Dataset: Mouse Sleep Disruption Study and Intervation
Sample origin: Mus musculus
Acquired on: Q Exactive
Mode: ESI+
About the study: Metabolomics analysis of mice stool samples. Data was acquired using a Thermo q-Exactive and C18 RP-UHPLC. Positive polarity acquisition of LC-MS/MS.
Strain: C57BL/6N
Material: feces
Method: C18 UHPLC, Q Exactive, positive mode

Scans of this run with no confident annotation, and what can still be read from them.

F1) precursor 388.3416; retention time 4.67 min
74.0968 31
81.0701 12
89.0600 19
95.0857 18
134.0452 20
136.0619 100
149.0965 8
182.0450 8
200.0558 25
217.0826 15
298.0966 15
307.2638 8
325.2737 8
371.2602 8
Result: Best ion formula, uncertain: C22H46NO4+. A better scan would help confirm this.

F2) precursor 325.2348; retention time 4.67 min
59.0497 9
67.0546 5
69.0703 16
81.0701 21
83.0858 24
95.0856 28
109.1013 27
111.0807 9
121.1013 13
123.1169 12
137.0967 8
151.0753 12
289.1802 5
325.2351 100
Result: Best ion formula, uncertain: C17H34NaO4+. Estimated probability 0.76.
Peak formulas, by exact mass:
- 59.0497 C3H7O+
- 67.0546 C5H7+
- 69.0703 C5H9+
- 81.0701 C6H9+
- 83.0858 C6H11+
- 95.0856 C7H11+
- 109.1013 C8H13+
- 111.0807 C7H11O+
- 121.1013 C9H13+
- 123.1169 C9H15+
- 137.0967 C9H13O+
- 325.2351 C17H34NaO4+ (precursor)

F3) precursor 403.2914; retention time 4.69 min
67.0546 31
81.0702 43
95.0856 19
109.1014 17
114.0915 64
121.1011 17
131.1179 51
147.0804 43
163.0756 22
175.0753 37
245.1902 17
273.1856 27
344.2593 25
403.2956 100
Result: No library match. Formula candidates: C19H39N4O5+ 0.21. By mass alone: 121.1011 C9H13+, 109.1014 C8H13+, 95.0856 C7H11+, 81.0702 C6H9+, 67.0546 C5H7+.

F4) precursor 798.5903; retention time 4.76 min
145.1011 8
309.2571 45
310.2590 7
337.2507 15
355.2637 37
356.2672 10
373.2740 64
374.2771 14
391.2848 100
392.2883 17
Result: Likely 12-Ketolithocholic acid, CC(CCC(=O)O)C1CCC2C3CCC4CC(O)CCC4(C)C3CC(=O)C12C or a close isomer (C24H38O4, [2M+NH4]+). Likely class: Steroids and steroid derivatives. Another ion of the same compound would help confirm this. Estimated probability 0.72.
Peak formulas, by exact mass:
- 145.1011 C11H13+
- 309.2571 C23H33+
- 355.2637 C24H35O2+
- 373.2740 C24H37O3+
- 391.2848 C24H39O4+

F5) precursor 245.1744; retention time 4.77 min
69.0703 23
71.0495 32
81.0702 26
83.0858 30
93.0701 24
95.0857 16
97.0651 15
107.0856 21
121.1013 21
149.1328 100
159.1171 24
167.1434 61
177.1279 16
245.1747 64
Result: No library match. No confident formula. By mass alone: 97.0651 C6H9O+, 95.0857 C7H11+, 83.0858 C6H11+, 81.0702 C6H9+, 71.0495 C4H7O+, 69.0703 C5H9+.

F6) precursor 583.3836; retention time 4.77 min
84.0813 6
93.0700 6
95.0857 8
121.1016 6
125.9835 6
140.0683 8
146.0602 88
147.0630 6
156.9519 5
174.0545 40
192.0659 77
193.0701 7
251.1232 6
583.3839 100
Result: Composition C30H56NaO9+; not identified further. Another ion of the same compound would help confirm this. Much of the strong signal is not assigned to this ion.

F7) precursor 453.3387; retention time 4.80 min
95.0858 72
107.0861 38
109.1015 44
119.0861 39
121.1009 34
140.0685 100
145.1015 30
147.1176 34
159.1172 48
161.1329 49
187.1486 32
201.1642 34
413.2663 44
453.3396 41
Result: Best ion formula, uncertain: C30H45O3+. A better scan would help confirm this. Estimated probability 0.84.
Peak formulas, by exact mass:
- 95.0858 C7H11+
- 107.0861 C8H11+
- 109.1015 C8H13+
- 119.0861 C9H11+
- 121.1009 C9H13+
- 145.1015 C11H13+
- 147.1176 C11H15+
- 159.1172 C12H15+
- 161.1329 C12H17+
- 187.1486 C14H19+
- 201.1642 C15H21+
- 453.3396 C30H45O3+ (precursor)

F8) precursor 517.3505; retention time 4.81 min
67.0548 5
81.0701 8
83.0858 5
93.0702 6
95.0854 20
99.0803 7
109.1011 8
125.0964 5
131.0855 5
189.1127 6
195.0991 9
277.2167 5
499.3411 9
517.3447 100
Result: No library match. Formula candidates: C29H50NaO6+ 0.65. The first would be C29H50O6 as [M+Na]+. If C29H50NaO6+: peaks explained: 499.3411 C29H48NaO5+, 277.2167 C18H29O2+, 195.0991 C9H16NaO3+, 189.1127 C9H17O4+, 131.0855 C10H11+, 125.0964 C8H13O+, 109.1011 C8H13+, 99.0803 C6H11O+, 95.0854 C7H11+, 93.0702 C7H9+, 83.0858 C6H11+, 81.0701 C6H9+, 67.0548 C5H7+. Neutral losses: H2O to 499.3411.

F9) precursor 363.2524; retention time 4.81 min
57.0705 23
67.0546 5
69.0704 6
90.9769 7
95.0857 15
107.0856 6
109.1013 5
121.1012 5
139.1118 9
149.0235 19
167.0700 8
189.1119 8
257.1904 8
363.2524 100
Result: Best ion formula, uncertain: C22H35O4+. A better scan would help confirm this. Estimated probability 0.85.
Peak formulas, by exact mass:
- 57.0705 C4H9+
- 67.0546 C5H7+
- 69.0704 C5H9+
- 95.0857 C7H11+
- 107.0856 C8H11+
- 109.1013 C8H13+
- 121.1012 C9H13+
- 139.1118 C9H15O+
- 149.0235 C8H5O3+
- 167.0700 C9H11O3+
- 189.1119 C9H17O4+
- 257.1904 C18H25O+
- 363.2524 C22H35O4+ (precursor)

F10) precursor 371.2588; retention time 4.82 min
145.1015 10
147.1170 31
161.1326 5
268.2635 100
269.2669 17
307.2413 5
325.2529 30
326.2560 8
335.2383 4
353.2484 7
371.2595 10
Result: Composition C24H35O3+; not identified further. Much of the strong signal is not assigned to this ion.

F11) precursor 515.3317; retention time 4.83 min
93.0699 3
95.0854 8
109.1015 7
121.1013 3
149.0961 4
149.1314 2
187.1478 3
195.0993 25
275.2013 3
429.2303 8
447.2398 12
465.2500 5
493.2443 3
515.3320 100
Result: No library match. No confident formula. By mass alone: 121.1013 C9H13+, 109.1015 C8H13+, 95.0854 C7H11+, 93.0699 C7H9+.

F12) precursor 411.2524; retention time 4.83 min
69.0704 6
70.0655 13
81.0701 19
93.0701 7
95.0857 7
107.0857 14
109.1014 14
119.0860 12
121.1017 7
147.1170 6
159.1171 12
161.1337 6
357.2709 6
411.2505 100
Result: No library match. No confident formula. By mass alone: 161.1337 C12H17+, 159.1171 C12H15+, 147.1170 C11H15+, 121.1017 C9H13+, 119.0860 C9H11+, 109.1014 C8H13+, 107.0857 C8H11+, 95.0857 C7H11+, 93.0701 C7H9+, 81.0701 C6H9+, 70.0655 C4H8N+, 69.0704 C5H9+.

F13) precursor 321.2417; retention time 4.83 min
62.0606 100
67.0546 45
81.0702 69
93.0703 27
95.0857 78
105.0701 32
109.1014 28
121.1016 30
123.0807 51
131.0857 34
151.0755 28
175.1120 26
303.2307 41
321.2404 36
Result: Composition C20H33O3+; not identified further. Estimated probability 1.00.
Peak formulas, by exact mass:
- 67.0546 C5H7+
- 81.0702 C6H9+
- 93.0703 C7H9+
- 95.0857 C7H11+
- 105.0701 C8H9+
- 109.1014 C8H13+
- 121.1016 C9H13+
- 123.0807 C8H11O+
- 131.0857 C10H11+
- 151.0755 C9H11O2+
- 175.1120 C12H15O+
- 303.2307 C20H31O2+
- 321.2404 C20H33O3+ (precursor)

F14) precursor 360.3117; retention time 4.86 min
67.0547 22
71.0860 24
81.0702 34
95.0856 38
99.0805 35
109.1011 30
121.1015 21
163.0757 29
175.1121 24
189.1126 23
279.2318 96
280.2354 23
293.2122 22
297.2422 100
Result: Likely formula C20H38O4 ([M+NH4]+, ion C20H42NO4+). Estimated probability 0.77.
Peak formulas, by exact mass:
- 67.0547 C5H7+
- 71.0860 C5H11+
- 81.0702 C6H9+
- 95.0856 C7H11+
- 99.0805 C6H11O+
- 109.1011 C8H13+
- 121.1015 C9H13+
- 175.1121 C12H15O+
- 189.1126 C9H17O4+
- 279.2318 C18H31O2+
- 297.2422 C18H33O3+

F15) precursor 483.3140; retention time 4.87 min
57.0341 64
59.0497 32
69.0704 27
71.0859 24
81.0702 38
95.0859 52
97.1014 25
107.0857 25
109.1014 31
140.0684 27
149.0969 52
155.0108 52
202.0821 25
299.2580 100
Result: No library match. No confident formula. By mass alone: 149.0969 C10H13O+, 109.1014 C8H13+, 107.0857 C8H11+, 97.1014 C7H13+, 95.0859 C7H11+, 81.0702 C6H9+, 71.0859 C5H11+, 69.0704 C5H9+, 59.0497 C3H7O+, 57.0341 C3H5O+.

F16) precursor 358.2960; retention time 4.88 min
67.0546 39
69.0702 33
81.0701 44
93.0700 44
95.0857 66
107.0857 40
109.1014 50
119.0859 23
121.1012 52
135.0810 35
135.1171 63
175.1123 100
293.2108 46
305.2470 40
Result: Likely formula C20H36O4 ([M+NH4]+, ion C20H40NO4+). Estimated probability 0.75.
Peak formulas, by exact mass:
- 67.0546 C5H7+
- 69.0702 C5H9+
- 81.0701 C6H9+
- 93.0700 C7H9+
- 95.0857 C7H11+
- 107.0857 C8H11+
- 109.1014 C8H13+
- 119.0859 C9H11+
- 121.1012 C9H13+
- 135.0810 C9H11O+
- 135.1171 C10H15+
- 175.1123 C12H15O+
- 305.2470 C20H33O2+

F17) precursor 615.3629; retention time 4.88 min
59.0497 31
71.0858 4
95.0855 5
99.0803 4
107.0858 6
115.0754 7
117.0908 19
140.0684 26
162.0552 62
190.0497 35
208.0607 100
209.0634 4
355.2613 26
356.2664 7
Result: Best ion formula, uncertain: C34H51N2O8+. Likely class: Steroids and steroid derivatives. Estimated probability 0.65.
Peak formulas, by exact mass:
- 59.0497 C3H7O+
- 71.0858 C5H11+
- 95.0855 C7H11+
- 99.0803 C6H11O+
- 107.0858 C8H11+
- 115.0754 C6H11O2+
- 117.0908 C6H13O2+
- 162.0552 C9H8NO2+
- 190.0497 C10H8NO3+
- 208.0607 C10H10NO4+
- 355.2613 C19H35N2O4+

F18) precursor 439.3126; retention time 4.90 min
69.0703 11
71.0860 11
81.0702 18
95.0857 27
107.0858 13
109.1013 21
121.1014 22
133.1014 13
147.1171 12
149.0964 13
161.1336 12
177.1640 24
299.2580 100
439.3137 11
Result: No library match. No confident formula. By mass alone: 161.1336 C12H17+, 147.1171 C11H15+, 133.1014 C10H13+, 121.1014 C9H13+, 109.1013 C8H13+, 107.0858 C8H11+, 95.0857 C7H11+, 81.0702 C6H9+, 71.0860 C5H11+, 69.0703 C5H9+.

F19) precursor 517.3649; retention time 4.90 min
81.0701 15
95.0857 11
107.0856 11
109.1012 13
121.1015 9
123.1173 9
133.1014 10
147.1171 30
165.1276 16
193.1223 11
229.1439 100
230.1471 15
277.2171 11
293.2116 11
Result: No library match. Formula candidates: C30H49N2O5+ 0.27. By mass alone: 147.1171 C11H15+, 133.1014 C10H13+, 123.1173 C9H15+, 121.1015 C9H13+, 109.1012 C8H13+, 107.0856 C8H11+, 95.0857 C7H11+, 81.0701 C6H9+.

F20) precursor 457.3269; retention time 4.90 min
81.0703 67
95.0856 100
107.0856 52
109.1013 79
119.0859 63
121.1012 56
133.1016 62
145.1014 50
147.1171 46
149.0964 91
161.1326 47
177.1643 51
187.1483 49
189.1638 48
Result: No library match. Formula candidates: C24H45N2O6+ 0.26. By mass alone: 161.1326 C12H17+, 149.0964 C10H13O+, 147.1171 C11H15+, 145.1014 C11H13+, 133.1016 C10H13+, 121.1012 C9H13+, 119.0859 C9H11+, 109.1013 C8H13+, 107.0856 C8H11+, 95.0856 C7H11+, 81.0703 C6H9+.

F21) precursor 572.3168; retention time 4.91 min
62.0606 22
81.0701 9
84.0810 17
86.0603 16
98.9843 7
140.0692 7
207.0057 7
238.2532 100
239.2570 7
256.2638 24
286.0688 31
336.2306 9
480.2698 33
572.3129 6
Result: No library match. No confident formula. By mass alone: 86.0603 C4H8NO+, 84.0810 C5H10N+, 81.0701 C6H9+, 62.0606 C2H8NO+.

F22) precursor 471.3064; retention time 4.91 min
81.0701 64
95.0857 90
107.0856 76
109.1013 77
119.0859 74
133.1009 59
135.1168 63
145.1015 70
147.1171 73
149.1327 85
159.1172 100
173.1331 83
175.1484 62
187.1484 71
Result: Likely formula C27H44O5 ([M+Na]+, ion C27H44NaO5+). Likely class: Steroids and steroid derivatives. Another ion of the same compound would help confirm this. Estimated probability 0.84.
Peak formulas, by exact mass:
- 81.0701 C6H9+
- 95.0857 C7H11+
- 107.0856 C8H11+
- 109.1013 C8H13+
- 119.0859 C9H11+
- 133.1009 C10H13+
- 135.1168 C10H15+
- 145.1015 C11H13+
- 147.1171 C11H15+
- 149.1327 C11H17+
- 159.1172 C12H15+
- 173.1331 C13H17+
- 175.1484 C13H19+
- 187.1484 C14H19+

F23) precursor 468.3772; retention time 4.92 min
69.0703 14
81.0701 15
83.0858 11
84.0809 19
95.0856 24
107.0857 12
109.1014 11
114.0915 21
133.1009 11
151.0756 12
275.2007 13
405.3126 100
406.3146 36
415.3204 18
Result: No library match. No confident formula. By mass alone: 133.1009 C10H13+, 109.1014 C8H13+, 107.0857 C8H11+, 95.0856 C7H11+, 84.0809 C5H10N+, 83.0858 C6H11+, 81.0701 C6H9+, 69.0703 C5H9+.

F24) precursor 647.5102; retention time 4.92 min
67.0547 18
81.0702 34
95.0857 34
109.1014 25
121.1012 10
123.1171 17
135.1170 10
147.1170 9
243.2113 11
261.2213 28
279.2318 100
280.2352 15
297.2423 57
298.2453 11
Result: Best ion formula, uncertain: C36H71O9+. Another ion of the same compound would help confirm this. Estimated probability 0.80.
Peak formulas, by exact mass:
- 67.0547 C5H7+
- 81.0702 C6H9+
- 95.0857 C7H11+
- 109.1014 C8H13+
- 121.1012 C9H13+
- 123.1171 C9H15+
- 135.1170 C10H15+
- 147.1170 C11H15+
- 243.2113 C18H27+
- 261.2213 C18H29O+
- 279.2318 C18H31O2+
- 297.2423 C18H33O3+

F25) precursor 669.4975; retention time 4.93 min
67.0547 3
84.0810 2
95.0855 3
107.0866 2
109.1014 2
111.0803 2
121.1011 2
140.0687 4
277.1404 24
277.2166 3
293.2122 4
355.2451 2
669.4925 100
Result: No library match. No confident formula. By mass alone: 121.1011 C9H13+, 109.1014 C8H13+, 107.0866 C8H11+, 95.0855 C7H11+, 84.0810 C5H10N+, 67.0547 C5H7+.

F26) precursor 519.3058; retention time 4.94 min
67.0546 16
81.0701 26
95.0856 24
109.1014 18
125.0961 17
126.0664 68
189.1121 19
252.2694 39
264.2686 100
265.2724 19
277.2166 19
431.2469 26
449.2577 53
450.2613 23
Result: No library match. No confident formula. By mass alone: 109.1014 C8H13+, 95.0856 C7H11+, 81.0701 C6H9+, 67.0546 C5H7+.

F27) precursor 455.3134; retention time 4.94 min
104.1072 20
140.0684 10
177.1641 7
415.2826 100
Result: Best ion formula, uncertain: C29H43O4+. Estimated probability 0.72.
Peak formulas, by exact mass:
- 177.1641 C13H21+
- 415.2826 C26H39O4+

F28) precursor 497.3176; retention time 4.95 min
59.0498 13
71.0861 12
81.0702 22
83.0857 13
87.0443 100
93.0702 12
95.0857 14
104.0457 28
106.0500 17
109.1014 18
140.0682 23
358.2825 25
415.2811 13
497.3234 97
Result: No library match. No confident formula. By mass alone: 109.1014 C8H13+, 106.0500 C3H8NO3+, 95.0857 C7H11+, 93.0702 C7H9+, 87.0443 C4H7O2+, 83.0857 C6H11+, 81.0702 C6H9+, 71.0861 C5H11+, 59.0498 C3H7O+.

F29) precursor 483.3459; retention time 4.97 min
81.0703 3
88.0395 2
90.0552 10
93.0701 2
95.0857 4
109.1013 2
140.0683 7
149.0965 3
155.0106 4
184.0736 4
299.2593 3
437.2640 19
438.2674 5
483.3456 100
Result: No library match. No confident formula. By mass alone: 149.0965 C10H13O+, 109.1013 C8H13+, 95.0857 C7H11+, 93.0701 C7H9+, 90.0552 C3H8NO2+, 88.0395 C3H6NO2+, 81.0703 C6H9+.
